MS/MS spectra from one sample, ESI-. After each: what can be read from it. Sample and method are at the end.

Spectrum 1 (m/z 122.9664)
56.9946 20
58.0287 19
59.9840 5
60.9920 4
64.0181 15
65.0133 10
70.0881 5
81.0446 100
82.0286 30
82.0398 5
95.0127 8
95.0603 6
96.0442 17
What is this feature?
Unknown. RT = 72 s CE 35.

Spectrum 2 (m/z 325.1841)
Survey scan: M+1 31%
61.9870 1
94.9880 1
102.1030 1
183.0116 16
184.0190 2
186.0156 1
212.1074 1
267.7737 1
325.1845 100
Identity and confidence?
Candidate ion formulas, none certain: C18H29O3S- 0.09. By mass alone: 102.1030 C4H12N3-. RT = 73 s CE 35.

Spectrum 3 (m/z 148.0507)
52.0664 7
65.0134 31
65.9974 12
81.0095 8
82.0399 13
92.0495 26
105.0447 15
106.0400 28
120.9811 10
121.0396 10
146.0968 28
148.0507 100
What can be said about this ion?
Neutral losses: HCN to 121.0396, C2H2O to 106.0400, HNCO to 105.0447. By mass alone: 105.0447 C6H5N2-, 92.0495 C6H6N-. RT = 77 s CE 35.

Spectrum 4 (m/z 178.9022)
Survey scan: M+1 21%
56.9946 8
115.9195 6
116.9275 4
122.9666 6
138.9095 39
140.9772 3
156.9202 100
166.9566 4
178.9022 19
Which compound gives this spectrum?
Reads as inorganic or metal-containing ion. RT = 79 s CE 35.

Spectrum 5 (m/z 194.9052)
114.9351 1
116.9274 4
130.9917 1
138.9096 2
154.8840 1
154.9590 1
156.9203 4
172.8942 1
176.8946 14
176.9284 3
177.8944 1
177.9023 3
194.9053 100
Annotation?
Reads as inorganic or metal-containing ion. RT = 79 s CE 35.

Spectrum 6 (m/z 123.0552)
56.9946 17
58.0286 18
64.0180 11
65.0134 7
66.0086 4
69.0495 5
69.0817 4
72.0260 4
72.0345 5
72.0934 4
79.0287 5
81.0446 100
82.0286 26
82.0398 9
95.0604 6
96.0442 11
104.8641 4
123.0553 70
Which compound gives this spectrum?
Neutral losses: C2H2O to 81.0446. By mass alone: 95.0604 C5H7N2-, 82.0398 C3H4N3-, 82.0286 C4H4NO-, 81.0446 C4H5N2-. The spectrum may be mixed. RT = 81 s CE 35.

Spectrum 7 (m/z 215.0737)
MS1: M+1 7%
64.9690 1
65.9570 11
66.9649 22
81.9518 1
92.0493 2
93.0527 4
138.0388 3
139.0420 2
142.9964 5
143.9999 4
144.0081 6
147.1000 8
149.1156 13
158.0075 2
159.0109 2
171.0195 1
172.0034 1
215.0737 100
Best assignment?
No annotation. RT = 82 s CE 35.

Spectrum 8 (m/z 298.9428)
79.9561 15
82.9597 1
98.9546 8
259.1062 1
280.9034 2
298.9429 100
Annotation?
Reads as inorganic or metal-containing ion. RT = 83 s CE 35.

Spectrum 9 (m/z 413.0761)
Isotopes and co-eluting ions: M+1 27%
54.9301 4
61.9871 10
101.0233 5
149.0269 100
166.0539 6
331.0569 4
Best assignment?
Candidate ion formulas, none certain: C15H17N4O8S- 0.26. RT = 85 s CE 35.

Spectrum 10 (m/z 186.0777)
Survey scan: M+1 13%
61.9548 6
65.0134 16 C3HN2-
66.0086 7
78.0249 5
80.9157 15
106.0401 9 C5H4N3-
120.0558 10 C6H6N3-
121.0510 100 C5H5N4-
130.9332 6
132.0556 22 C7H6N3-
144.0433 6
144.0559 29 C8H6N3-
145.0509 9 C7H5N4-
159.0670 46 C8H7N4-
186.0780 36 C9H8N5- precursor
Identity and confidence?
C9H8N5-; most likely C9H9N5 as [M-H]-. No structure assigned. A better scan would help confirm this. RT = 87 s CE 35.

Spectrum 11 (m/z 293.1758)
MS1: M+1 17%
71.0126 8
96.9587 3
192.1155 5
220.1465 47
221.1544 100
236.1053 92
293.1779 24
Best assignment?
Ion formula C17H25O4-; adduct and structure open. A better scan would help confirm this. RT = 89 s CE 35.

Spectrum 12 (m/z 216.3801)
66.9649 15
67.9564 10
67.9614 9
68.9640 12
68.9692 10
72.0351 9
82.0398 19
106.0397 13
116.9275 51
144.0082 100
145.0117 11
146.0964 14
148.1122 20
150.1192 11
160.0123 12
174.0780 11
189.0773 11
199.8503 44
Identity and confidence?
Unassigned. RT = 90 s CE 35.

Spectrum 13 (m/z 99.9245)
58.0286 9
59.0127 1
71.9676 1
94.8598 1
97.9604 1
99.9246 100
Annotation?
No confident match or formula. RT = 90 s CE 35.

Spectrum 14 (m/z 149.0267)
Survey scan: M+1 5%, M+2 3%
57.0334 6 C3H5O-
69.9351 5
73.0425 4
101.0232 34 C4H5O3-
106.0399 7
149.0269 100 C5H9O3S- precursor
What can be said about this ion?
Ion formula probably C5H9O3S-. RT = 91 s CE 35.
Candidates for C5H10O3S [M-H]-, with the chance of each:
- 47% 2-hydroxy-4-(methylthio)butanoate, CSCCC(O)C(=O)O
- 53% none of these

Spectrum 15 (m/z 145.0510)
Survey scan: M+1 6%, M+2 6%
53.9310 5
58.9427 5
65.0133 5 C3HN2-
77.0132 12 C4HN2-
94.9321 5
99.9245 7
100.9247 50
118.0399 100 C6H4N3-
145.0511 41 C7H5N4- precursor
Which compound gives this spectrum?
C7H5N4-; most likely C7H6N4 as [M-H]-. No structure assigned. A better scan would help confirm this. RT = 92 s CE 35.

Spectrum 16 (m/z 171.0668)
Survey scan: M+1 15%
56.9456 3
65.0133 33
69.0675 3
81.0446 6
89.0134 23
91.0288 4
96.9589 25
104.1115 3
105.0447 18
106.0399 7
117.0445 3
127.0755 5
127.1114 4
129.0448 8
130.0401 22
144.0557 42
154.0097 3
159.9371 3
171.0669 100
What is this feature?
Neutral losses: HCN to 144.0557, CO2 to 127.0755. By mass alone: 117.0445 C7H5N2-, 91.0288 C5H3N2-, 81.0446 C4H5N2-. RT = 93 s CE 35.

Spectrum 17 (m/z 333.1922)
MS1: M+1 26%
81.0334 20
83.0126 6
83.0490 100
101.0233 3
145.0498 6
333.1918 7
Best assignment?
Candidate ion formulas, none certain: C16H29O7- 0.88; C17H25N4O3- 0.11. The first would be C16H30O7 as [M-H]-. Assuming C16H29O7-: fragment formulas: 145.0498 C6H9O4-, 83.0490 C5H7O-, 83.0126 C4H3O2-, 81.0334 C5H5O-. RT = 93 s CE 35.

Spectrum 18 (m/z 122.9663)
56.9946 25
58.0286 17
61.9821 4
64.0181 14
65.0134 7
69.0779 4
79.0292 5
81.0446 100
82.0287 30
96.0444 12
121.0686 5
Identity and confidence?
Unknown. The spectrum may be mixed. RT = 95 s CE 35.

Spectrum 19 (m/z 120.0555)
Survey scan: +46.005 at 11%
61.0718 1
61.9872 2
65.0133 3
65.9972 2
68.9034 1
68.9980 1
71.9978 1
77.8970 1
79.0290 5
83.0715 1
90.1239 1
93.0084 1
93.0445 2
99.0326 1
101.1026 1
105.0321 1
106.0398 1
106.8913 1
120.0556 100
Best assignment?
Neutral losses: HCN to 93.0445. By mass alone: 93.0445 C5H5N2-, 79.0290 C4H3N2-. RT = 96 s CE 35.

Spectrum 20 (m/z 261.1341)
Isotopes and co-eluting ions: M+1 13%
55.0177 4
57.0334 6 C3H5O-
83.0126 100 C4H3O2-
85.0283 52 C4H5O2-
101.0232 12 C4H5O3-
129.0546 34 C6H9O3-
156.9199 3
171.1019 29 C9H15O3-
204.9126 7
215.9838 4
261.1346 13 C12H21O6- precursor
What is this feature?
Ion formula probably C12H21O6-. RT = 98 s CE 35.

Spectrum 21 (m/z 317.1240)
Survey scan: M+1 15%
57.0333 4
99.0074 4
101.0232 100 C4H5O3-
103.0387 3
116.9274 12
What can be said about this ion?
Ion formula probably C14H21O8-. RT = 99 s CE 35.

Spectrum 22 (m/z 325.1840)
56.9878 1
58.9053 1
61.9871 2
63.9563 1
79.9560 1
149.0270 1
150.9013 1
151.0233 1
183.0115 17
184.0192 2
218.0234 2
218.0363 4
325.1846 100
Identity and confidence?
Candidate ion formulas, none certain: C18H29O3S- 0.27. RT = 100 s CE 35.

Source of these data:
MS platform: Q Exactive
Material: standard mix of compounds in water
Run type: standard
Method: HILIC negative mode DDA
Sample: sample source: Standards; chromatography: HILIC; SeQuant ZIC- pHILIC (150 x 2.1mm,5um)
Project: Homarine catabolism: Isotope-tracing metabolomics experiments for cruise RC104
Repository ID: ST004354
